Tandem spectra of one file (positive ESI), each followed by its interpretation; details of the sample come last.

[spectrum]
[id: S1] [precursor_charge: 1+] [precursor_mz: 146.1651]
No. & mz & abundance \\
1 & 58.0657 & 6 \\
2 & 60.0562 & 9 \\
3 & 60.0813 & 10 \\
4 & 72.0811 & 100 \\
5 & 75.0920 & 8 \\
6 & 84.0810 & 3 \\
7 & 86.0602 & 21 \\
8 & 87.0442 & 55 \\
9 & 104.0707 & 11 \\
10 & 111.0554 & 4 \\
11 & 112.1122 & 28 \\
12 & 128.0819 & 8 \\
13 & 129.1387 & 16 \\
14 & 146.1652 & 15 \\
Likely spermidine, NCCCCNCCCN (C7H19N3, [M+H]+). Class: Organonitrogen compounds. Estimated probability 0.87. Eluted at 0.7 min.
Possible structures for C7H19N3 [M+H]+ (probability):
- spermidine, NCCCCNCCCN, p=0.87
- other, p=0.13
Annotated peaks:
- 58.0657 = C3H8N+ (loss of C4H12N2)
- 60.0813 = C3H10N+ (loss of C4H10N2)
- 72.0811 = C4H10N+ (piece *CCCCN)
- 75.0920 = C3H11N2+ (loss of C4H9N)
- 129.1387 = C7H17N2+ (loss of NH3)
- 146.1652 = C7H20N3+ precursor

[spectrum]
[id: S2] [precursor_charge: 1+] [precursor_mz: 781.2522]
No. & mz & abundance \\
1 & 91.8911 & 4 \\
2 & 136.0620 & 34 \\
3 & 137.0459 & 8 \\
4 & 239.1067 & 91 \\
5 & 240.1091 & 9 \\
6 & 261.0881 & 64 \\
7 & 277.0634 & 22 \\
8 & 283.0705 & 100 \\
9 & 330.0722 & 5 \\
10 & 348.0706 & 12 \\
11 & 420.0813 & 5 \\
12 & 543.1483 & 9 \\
No confident formula. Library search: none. Eluted at 0.7 min.

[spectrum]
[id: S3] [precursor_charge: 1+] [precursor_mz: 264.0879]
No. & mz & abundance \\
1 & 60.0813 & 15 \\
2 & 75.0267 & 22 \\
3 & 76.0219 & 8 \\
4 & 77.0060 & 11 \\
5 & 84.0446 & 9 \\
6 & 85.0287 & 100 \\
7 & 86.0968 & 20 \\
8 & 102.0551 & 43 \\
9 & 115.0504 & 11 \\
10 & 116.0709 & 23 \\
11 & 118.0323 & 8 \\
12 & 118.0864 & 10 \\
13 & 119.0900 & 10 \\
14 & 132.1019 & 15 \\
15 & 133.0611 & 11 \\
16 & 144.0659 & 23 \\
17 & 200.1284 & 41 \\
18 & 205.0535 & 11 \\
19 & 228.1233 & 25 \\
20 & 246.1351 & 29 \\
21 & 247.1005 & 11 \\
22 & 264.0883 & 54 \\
No confident formula. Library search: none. Eluted at 0.7 min.

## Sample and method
Organism or sample type: Mus musculus
Instrument: Q Exactive
Preparation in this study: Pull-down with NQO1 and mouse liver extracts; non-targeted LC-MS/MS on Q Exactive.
Material: liver extract
Data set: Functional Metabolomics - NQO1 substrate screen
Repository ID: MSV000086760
